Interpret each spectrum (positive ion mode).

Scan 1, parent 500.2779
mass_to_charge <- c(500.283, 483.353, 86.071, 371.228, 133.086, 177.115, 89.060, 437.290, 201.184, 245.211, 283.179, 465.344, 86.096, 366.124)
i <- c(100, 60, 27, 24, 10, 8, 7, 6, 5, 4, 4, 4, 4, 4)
Small ions: 89.060 C4H9O2+, 86.096 C5H12N+. No confident formula. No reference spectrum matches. tR 0.7 min.

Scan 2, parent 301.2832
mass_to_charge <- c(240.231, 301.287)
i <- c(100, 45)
[M+H]+ of C17H36N2O2; a weak lead is lauramidopropyl dimethylamine oxide, CCCCCCCCCCCC(=O)NCCC[N+](C)(C)[O-] or something close to it. tR 0.8 min.
Fragment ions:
240.231: C15H30NO+ loss of C2H7NO
301.287: precursor
Chance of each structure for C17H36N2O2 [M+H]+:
lauramidopropyl dimethylamine oxide, CCCCCCCCCCCC(=O)NCCC[N+](C)(C)[O-]: 0.64
other: 0.36

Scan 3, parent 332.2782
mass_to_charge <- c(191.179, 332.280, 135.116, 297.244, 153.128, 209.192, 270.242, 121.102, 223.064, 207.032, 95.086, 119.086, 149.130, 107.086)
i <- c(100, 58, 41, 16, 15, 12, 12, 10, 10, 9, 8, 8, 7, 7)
Small ions: 107.086 C8H11+, 95.086 C7H11+. Ranked ion formulas (unconfirmed): C18H38NO4+, score 0.32. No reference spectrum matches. tR 0.9 min.

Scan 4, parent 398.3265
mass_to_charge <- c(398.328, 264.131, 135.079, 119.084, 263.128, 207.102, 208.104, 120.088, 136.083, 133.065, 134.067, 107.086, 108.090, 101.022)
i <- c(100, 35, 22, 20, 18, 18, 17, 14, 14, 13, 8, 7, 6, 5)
Best ion formula, uncertain: C23H44NO4+. tR 1.1 min.

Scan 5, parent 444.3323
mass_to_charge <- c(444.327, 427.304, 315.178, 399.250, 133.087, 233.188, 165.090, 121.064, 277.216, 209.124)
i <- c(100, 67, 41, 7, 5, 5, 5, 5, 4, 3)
Mass differences fit NH3 to 427.304. Ranked ion formulas (unconfirmed): C24H46NO6+, score 0.86. The first would be C24H42O6 as [M+NH4]+. Under C24H46NO6+: assigned ions: 427.304 C24H43O6+, 315.178 C16H27O6+, 233.188 C16H25O+, 165.090 C10H13O2+, 121.064 C8H9O+. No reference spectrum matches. tR 1.2 min.

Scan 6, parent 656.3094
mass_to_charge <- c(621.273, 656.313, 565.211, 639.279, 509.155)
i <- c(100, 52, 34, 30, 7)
Mass differences fit NH3 to 639.279. No confident formula. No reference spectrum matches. tR 1.3 min.

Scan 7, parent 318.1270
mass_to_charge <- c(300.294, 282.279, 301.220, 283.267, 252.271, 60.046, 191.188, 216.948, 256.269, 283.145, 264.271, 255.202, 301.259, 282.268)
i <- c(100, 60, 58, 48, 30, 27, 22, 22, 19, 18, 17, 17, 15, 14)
No confident formula. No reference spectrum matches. tR 1.4 min.

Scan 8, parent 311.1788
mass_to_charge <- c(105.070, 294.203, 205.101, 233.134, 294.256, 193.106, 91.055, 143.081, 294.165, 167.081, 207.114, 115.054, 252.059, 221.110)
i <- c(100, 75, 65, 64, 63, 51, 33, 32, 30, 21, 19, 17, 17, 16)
Small ions: 143.081 C6H11N2O2+, 115.054 C9H7+, 105.070 C8H9+. No confident formula. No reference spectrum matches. tR 1.4 min.

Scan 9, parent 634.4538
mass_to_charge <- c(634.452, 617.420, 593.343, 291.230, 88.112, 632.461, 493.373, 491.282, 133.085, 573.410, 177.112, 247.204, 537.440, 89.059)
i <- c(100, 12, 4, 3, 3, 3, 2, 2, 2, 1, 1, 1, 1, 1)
Composition C33H64NO10+; not identified further. tR 1.5 min.

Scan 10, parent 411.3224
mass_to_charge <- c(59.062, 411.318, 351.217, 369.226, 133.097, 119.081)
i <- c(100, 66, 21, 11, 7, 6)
Composition C23H43N2O4+; not identified further. This ion alone may not settle the call. tR 1.6 min.

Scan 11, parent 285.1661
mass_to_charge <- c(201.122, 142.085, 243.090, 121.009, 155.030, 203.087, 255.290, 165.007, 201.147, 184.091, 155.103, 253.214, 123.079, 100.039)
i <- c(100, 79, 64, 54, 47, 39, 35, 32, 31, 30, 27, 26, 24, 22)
No confident formula. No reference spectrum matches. tR 1.7 min.

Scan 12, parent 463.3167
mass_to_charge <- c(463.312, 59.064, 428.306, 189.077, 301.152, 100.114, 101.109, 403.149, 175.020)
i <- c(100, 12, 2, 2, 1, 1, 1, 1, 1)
Best ion formula, uncertain: C26H43N2O5+. This ion alone may not settle the call. tR 1.8 min.

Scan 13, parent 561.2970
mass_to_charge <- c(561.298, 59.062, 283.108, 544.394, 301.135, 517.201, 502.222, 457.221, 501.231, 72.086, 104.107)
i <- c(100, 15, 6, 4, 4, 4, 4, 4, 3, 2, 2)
Mass differences fit C3H9N to 502.222. Small ions: 104.107 C5H14NO+. No confident formula. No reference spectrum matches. tR 1.8 min.

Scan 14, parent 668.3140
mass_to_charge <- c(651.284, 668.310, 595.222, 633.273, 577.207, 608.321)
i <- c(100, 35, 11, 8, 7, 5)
Mass differences fit NH3 to 651.284. No confident formula. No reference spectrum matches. tR 1.9 min.

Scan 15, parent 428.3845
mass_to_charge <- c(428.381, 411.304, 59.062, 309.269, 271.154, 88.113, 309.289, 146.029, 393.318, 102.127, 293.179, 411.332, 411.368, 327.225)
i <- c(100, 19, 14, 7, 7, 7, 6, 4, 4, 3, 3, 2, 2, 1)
Small ions: 102.127 C6H16N+. No confident formula. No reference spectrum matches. tR 1.9 min.

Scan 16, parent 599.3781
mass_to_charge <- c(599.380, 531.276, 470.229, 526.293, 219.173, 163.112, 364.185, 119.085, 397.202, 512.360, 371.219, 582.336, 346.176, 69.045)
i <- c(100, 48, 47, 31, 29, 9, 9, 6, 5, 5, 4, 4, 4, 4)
Small ions: 119.085 C9H11+, 69.045 C3H5N2+. No confident formula. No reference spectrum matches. tR 2.0 min.

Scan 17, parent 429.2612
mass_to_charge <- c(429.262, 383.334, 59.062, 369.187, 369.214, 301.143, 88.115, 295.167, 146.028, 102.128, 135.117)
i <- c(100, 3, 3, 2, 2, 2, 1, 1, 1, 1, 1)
Small ions: 135.117 C10H15+, 102.128 C6H16N+. No confident formula. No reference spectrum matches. tR 2.1 min.

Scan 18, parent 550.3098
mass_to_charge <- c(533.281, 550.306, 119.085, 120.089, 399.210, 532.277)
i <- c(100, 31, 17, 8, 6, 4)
Best ion formula, uncertain: C33H42NO6+. The selected precursor is its M+2 isotope peak. tR 2.1 min.

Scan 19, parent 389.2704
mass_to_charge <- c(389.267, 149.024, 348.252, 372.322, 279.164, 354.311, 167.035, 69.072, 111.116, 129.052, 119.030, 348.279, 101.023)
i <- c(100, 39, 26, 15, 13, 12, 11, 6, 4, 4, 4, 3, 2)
Best ion formula, uncertain: C24H37O4+. The call may need more than this one scan. tR 2.3 min.

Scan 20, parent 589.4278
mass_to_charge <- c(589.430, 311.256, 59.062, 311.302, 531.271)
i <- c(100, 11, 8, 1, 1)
Best ion formula, uncertain: C30H62NaO9+. This ion alone may not settle the call. tR 2.4 min.

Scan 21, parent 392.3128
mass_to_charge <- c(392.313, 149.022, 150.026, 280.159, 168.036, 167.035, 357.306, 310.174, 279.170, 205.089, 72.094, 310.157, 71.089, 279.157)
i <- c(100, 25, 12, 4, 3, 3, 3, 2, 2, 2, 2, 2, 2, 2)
Composition C22H43NNaO3+; not identified further. This ion alone may not settle the call. tR 2.4 min.

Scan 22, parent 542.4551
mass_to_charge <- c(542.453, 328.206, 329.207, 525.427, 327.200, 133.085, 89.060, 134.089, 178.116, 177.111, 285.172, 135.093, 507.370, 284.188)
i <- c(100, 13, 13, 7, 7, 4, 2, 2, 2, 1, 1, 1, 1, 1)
Mass differences fit NH3 to 525.427. Small ions: 89.060 C4H9O2+. Possible markers: 89.060 (polyethylene glycol unit). No confident formula. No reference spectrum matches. tR 2.4 min.

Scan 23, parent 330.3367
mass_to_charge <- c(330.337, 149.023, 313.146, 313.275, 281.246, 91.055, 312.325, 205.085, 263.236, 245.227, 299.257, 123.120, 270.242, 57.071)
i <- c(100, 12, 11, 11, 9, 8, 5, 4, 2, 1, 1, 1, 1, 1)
Best ion formula, uncertain: C20H44NO2+. tR 2.4 min.

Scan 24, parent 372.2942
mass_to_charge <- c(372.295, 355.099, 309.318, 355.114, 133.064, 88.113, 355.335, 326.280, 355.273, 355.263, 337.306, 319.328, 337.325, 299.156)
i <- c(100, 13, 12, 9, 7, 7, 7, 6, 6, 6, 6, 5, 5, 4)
No confident formula. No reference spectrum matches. tR 2.8 min.

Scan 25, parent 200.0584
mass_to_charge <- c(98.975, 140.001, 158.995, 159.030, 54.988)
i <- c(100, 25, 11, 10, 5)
Probably not a sample metabolite as such: calcium adduct ion, CaC7H14NO3+. tR 3.1 min.

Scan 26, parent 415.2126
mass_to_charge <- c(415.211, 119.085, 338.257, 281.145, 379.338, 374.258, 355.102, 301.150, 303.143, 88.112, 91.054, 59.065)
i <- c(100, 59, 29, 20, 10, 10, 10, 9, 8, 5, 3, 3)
Small ions: 119.085 C9H11+, 91.054 C7H7+, 88.112 C5H14N+. No confident formula. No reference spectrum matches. tR 3.2 min.

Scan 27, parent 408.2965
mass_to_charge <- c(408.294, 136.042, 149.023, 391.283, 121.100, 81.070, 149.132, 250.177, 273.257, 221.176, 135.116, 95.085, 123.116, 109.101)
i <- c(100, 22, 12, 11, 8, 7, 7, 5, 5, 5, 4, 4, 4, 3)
C24H42NO2S+; most likely C24H41NO2S as [M+H]+. No structure assigned. tR 3.3 min.
Fragment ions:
81.070: C6H9+
95.085: C7H11+
109.101: C8H13+
121.100: C9H13+
123.116: C9H15+
135.116: C10H15+
136.042: C4H10NO2S+
149.132: C11H17+
221.176: C14H23NO+•
273.257: C20H33+
408.294: precursor
Chance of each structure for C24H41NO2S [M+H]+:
COC(=O)C(CS)NCC=C(C)CCC=C(C)CCC=C(C)CCC=C(C)C: 0.48
COC(=O)C(N)CSCC=C(C)CCC=C(C)CCC=C(C)CCC=C(C)C: 0.05
COC(=O)C(N)CSC(C=C(C)CCC=C(C)C)CC=C(C)CCC=C(C)C: 0.04
other: 0.43

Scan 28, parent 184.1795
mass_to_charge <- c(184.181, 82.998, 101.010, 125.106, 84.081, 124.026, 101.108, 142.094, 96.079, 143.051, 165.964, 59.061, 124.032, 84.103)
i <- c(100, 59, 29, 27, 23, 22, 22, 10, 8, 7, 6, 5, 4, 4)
Small ions: 125.106 C7H13N2+, 101.108 C5H13N2+, 84.081 C5H10N+, 59.061 C2H7N2+. Possible markers: 84.081 (lysine or pipecolate immonium). No confident formula. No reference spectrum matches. tR 3.7 min.

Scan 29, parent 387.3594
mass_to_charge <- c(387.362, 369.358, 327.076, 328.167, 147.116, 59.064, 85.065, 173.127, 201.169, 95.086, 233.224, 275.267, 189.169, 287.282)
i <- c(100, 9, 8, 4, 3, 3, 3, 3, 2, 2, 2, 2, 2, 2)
Small ions: 147.116 C11H15+, 95.086 C7H11+. No confident formula. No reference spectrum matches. tR 4.3 min.

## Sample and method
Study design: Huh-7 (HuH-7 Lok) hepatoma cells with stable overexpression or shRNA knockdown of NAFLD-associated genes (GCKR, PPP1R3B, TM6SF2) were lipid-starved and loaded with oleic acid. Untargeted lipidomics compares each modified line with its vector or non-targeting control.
Sample: run type: pooled QC; method: positive mode QTOF lipidomics
Project: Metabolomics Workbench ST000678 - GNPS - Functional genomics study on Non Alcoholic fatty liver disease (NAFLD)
Keywords: Metabolomics Workbench, ST000678, MS analysis
